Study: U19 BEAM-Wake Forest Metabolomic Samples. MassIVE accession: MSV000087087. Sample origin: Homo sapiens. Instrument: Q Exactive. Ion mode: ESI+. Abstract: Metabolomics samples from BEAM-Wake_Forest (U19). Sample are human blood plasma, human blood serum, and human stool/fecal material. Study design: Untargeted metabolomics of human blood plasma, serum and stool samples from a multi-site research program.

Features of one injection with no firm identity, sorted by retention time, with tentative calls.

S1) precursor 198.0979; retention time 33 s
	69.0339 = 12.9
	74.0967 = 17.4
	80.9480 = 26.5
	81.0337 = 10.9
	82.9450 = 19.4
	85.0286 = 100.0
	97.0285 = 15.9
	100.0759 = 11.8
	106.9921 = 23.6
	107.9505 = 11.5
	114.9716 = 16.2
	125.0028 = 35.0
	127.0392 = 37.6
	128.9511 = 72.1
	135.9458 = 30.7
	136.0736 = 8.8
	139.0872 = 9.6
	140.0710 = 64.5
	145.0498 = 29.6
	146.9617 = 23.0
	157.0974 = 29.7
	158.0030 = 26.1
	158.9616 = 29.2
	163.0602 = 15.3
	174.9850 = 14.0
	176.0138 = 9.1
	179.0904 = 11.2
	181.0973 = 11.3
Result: Tentative composition C6H16NO6+. Much of the strong signal is not assigned to this ion.

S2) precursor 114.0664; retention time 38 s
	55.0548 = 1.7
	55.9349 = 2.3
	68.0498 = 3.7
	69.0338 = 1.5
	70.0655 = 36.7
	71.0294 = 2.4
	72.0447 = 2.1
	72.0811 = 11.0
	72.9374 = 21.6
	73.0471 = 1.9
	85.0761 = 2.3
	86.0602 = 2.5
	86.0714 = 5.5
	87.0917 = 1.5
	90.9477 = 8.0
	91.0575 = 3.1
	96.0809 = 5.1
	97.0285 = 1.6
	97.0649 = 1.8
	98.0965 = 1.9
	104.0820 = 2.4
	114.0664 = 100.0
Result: Composition C4H8N3O+; not identified further.

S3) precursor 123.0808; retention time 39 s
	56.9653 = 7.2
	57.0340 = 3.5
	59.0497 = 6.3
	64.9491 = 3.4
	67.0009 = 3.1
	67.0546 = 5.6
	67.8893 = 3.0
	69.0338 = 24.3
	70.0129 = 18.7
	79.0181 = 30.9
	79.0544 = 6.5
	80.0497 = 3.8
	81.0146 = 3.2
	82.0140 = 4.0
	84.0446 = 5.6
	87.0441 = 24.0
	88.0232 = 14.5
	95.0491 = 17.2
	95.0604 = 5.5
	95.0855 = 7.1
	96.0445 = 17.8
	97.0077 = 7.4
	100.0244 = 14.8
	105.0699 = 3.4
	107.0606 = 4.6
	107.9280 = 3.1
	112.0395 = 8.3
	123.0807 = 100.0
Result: C8H11O+; most likely C8H10O as [M+H]+. No structure assigned.

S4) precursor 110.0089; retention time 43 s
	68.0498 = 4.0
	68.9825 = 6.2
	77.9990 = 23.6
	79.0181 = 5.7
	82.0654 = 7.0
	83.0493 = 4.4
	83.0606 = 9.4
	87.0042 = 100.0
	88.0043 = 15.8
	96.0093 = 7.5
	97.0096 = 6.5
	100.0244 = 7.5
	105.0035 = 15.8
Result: Probably not a sample metabolite as such: magnesium adduct ion, MgC3H4NO2+. Confidence 0.94.

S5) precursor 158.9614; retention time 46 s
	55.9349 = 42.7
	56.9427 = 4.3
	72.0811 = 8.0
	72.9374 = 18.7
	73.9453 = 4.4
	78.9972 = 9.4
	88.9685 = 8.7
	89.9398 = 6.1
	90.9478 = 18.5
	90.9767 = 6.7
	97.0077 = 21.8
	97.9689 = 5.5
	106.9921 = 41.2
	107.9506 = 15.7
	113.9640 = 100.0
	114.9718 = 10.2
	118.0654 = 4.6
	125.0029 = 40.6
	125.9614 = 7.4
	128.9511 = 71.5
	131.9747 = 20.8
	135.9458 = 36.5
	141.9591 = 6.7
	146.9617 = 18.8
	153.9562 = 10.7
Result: Reads as inorganic or metal-containing ion. Confidence 0.80.

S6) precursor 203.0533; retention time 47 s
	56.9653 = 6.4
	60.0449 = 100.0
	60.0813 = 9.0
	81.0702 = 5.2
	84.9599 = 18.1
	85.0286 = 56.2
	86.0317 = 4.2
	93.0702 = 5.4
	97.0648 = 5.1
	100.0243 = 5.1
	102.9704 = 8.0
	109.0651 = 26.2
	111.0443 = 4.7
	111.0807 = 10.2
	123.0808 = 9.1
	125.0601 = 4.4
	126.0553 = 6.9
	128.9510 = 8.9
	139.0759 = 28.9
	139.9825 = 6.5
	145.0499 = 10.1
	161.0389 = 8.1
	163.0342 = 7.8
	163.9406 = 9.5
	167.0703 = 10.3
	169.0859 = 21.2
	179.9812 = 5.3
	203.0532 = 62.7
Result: Small ions: 126.0553 C6H8NO2+, 97.0648 C6H9O+, 85.0286 C4H5O2+, 60.0449 C2H6NO+. Often a marker: 85.0286 (the acylcarnitine marker); isomers are possible. No confident formula. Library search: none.

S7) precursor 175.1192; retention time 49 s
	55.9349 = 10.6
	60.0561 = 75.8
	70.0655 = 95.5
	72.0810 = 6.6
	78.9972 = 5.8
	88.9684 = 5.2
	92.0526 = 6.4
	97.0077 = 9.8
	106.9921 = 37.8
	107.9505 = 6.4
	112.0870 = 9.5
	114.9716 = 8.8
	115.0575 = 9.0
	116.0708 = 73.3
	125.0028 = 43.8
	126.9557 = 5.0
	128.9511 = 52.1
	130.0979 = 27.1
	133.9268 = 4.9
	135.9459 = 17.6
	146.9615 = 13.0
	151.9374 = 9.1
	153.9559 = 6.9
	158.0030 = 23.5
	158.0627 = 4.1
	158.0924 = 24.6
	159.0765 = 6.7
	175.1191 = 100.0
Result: Likely Arginine, NC(N)=NCCCC(N)C(=O)O (C6H14N4O2, [M+H]+). Confidence 0.81.
Chance of each structure for C6H14N4O2 [M+H]+: 0.81 Arginine, NC(N)=NCCCC(N)C(=O)O | 0.19 not listed
Peak assignments: 70.0655 = C4H8N+ | 72.0810 = C4H10N+ | 112.0870 = C5H10N3+ | 116.0708 = C5H10NO2+ | 130.0979 = C5H12N3O+ | 158.0924 = C6H12N3O2+ | 175.1191 = C6H15N4O2+ precursor

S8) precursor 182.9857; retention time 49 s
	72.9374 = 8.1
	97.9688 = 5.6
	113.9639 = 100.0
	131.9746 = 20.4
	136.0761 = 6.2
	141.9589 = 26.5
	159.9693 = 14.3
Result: Reads as inorganic or metal-containing ion. Confidence 0.80.

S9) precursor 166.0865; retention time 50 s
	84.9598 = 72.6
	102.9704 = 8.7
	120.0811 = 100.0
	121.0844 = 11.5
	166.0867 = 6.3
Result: Likely Phenylalanine, NC(Cc1ccccc1)C(=O)O (C9H11NO2, [M+H]+). Confidence 0.84.
Chance of each structure for C9H11NO2 [M+H]+: 0.84 Phenylalanine, NC(Cc1ccccc1)C(=O)O | 0.16 not listed
Peak assignments: 120.0811 = C8H10N+ phenylalanine immonium | 166.0867 = C9H12NO2+ precursor

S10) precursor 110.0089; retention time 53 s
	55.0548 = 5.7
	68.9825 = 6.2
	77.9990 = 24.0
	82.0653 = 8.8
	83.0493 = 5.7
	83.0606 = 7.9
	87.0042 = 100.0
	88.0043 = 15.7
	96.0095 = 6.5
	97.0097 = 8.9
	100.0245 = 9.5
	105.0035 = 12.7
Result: Probably not a sample metabolite as such: magnesium adduct ion, MgC3H4NO2+. Confidence 0.94.

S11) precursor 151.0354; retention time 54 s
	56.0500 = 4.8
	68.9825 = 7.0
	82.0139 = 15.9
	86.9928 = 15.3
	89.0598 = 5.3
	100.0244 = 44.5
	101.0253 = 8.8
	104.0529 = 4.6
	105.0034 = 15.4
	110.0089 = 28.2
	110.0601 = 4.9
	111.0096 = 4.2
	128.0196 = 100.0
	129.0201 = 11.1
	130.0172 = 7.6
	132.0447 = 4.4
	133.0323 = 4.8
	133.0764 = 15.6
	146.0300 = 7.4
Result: Probably not a sample metabolite as such: magnesium adduct ion, MgC5H7N2O2+. Confidence 0.79.

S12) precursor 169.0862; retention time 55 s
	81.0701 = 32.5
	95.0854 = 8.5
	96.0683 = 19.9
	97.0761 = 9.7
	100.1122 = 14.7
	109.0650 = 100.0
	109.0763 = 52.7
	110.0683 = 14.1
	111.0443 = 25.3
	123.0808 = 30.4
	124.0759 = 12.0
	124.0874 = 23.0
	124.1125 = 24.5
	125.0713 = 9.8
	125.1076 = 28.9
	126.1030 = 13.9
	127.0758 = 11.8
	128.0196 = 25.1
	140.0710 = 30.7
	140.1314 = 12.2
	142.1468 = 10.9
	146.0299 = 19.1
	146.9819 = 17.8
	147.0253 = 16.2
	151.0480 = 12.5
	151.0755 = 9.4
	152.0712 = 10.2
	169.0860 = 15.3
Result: C9H13O3+; most likely C9H12O3 as [M+H]+. No structure assigned.

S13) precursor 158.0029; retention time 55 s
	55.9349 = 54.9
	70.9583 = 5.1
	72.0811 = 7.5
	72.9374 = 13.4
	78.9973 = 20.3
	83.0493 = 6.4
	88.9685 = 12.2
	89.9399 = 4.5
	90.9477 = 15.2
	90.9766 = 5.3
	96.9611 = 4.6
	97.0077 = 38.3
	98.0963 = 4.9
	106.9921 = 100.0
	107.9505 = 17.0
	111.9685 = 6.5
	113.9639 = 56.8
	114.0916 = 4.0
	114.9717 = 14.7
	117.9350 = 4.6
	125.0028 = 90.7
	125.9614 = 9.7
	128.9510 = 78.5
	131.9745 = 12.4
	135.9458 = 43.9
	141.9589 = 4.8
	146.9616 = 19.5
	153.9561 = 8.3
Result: Probably not a sample metabolite as such: iron adduct ion, FeC5H10O2+. This scan alone may not settle the call. Confidence 0.95.

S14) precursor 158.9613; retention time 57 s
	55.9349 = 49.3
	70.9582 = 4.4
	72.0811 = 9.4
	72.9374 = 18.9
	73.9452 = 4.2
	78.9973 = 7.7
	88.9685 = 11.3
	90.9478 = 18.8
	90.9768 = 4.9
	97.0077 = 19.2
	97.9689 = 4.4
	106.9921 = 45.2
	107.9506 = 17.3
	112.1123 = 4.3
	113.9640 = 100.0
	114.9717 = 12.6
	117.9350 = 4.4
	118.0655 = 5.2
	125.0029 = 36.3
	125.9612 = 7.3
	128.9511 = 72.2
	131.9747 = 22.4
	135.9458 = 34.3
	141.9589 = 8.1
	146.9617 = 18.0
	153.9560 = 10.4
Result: Reads as inorganic or metal-containing ion. Confidence 0.80.

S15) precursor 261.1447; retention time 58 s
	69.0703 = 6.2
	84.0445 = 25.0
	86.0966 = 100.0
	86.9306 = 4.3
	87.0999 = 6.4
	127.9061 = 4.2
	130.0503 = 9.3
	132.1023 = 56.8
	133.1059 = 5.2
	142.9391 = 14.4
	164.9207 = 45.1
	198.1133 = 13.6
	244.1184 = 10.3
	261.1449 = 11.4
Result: Tentatively gamma-Glutamylleucine, CC(C)CC(NC(=O)CCC(N)C(=O)O)C(=O)O or a related isomer (C11H20N2O5, [M+H]+). Confidence 0.57.
Chance of each structure for C11H20N2O5 [M+H]+: 0.57 gamma-Glutamylleucine, CC(C)CC(NC(=O)CCC(N)C(=O)O)C(=O)O | 0.09 gamma-Glu-Ile, CCC(C)C(NC(=O)CCC(N)C(=O)O)C(=O)O | 0.34 not listed
Peak assignments: 69.0703 = C5H9+ | 84.0445 = C4H6NO+ | 86.0966 = C5H12N+ | 130.0503 = C5H8NO3+ | 132.1023 = C6H14NO2+ | 198.1133 = C10H16NO3+ | 244.1184 = C11H18NO5+ | 261.1449 = C11H21N2O5+ precursor

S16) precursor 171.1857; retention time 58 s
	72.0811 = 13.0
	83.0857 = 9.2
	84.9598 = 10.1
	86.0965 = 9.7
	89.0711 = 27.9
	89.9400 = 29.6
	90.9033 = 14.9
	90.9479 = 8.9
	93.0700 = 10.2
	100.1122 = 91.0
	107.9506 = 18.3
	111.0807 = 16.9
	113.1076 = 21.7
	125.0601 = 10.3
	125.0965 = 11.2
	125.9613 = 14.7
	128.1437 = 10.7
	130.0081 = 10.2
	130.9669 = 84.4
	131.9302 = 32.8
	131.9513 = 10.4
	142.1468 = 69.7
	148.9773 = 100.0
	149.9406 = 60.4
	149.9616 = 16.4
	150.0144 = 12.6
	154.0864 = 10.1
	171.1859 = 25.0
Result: Tentative composition C10H23N2+. This scan alone may not settle the call. Much of the strong signal is not assigned to this ion.

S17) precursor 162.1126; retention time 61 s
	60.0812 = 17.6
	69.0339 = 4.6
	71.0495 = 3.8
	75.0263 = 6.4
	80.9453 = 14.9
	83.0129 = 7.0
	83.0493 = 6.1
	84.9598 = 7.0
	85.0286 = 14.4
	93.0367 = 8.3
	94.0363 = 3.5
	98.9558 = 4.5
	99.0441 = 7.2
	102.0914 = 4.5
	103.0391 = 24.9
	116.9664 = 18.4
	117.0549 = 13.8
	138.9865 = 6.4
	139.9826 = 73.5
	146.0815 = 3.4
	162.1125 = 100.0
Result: Composition C7H16NO3+; not identified further.

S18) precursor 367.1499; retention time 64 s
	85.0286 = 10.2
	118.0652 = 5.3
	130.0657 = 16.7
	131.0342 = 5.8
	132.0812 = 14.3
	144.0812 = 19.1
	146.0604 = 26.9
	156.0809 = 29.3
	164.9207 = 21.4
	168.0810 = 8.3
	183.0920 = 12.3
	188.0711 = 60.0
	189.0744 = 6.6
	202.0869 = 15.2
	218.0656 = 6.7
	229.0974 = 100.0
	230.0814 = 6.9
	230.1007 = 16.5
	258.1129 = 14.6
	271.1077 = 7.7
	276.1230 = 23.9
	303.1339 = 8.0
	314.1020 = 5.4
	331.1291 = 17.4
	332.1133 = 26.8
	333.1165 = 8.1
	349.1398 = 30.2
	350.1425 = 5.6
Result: [M+H]+ of C17H22N2O7; probably 1-beta-D-Glucopyranosyl-L-tryptophan, NC(Cc1cn(C2OC(CO)C(O)C(O)C2O)c2ccccc12)C(=O)O or a near isomer. Confidence 0.84.
Chance of each structure for C17H22N2O7 [M+H]+: 0.30 Tryptophan 2-C-mannoside, NC(Cc1c(C2OC(CO)C(O)C(O)C2O)[nH]c2ccccc12)C(=O)O | 0.22 1-beta-D-Glucopyranosyl-L-tryptophan, NC(Cc1cn(C2OC(CO)C(O)C(O)C2O)c2ccccc12)C(=O)O | 0.03 O=C(O)C1Cc2c([nH]c3ccccc23)C(C(O)C(O)C(O)C(O)CO)N1 | 0.45 not listed
Peak assignments: 85.0286 = C4H5O2+ | 118.0652 = C8H8N+ | 130.0657 = C9H8N+ | 131.0342 = C5H7O4+ | 132.0812 = C9H10N+ | 144.0812 = C10H10N+ | 146.0604 = C9H8NO+ | 156.0809 = C11H10N+ | 168.0810 = C12H10N+ | 183.0920 = C12H11N2+ | 188.0711 = C11H10NO2+ | 202.0869 = C12H12NO2+ | 218.0656 = C8H12NO6+ | 229.0974 = C13H13N2O2+ | 230.0814 = C13H12NO3+ | 258.1129 = C15H16NO3+ | 271.1077 = C15H15N2O3+ | 276.1230 = C15H18NO4+ | 303.1339 = C16H19N2O4+ | 314.1020 = C17H16NO5+ | 331.1291 = C17H19N2O5+ | 332.1133 = C17H18NO6+ | 349.1398 = C17H21N2O6+

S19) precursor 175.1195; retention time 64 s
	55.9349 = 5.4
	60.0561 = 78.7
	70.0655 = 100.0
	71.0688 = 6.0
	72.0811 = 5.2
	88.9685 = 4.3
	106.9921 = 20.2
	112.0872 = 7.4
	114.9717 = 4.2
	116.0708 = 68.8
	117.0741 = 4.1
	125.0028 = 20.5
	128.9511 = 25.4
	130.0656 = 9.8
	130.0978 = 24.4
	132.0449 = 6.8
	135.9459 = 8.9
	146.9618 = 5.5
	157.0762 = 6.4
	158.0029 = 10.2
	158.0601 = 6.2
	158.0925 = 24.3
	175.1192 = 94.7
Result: Likely Arginine, NC(N)=NCCCC(N)C(=O)O (C6H14N4O2, [M+H]+). Confidence 0.81.
Chance of each structure for C6H14N4O2 [M+H]+: 0.81 Arginine, NC(N)=NCCCC(N)C(=O)O | 0.19 not listed
Peak assignments: 70.0655 = C4H8N+ | 72.0811 = C4H10N+ | 112.0872 = C5H10N3+ | 116.0708 = C5H10NO2+ | 130.0978 = C5H12N3O+ | 158.0925 = C6H12N3O2+ | 175.1192 = C6H15N4O2+ precursor
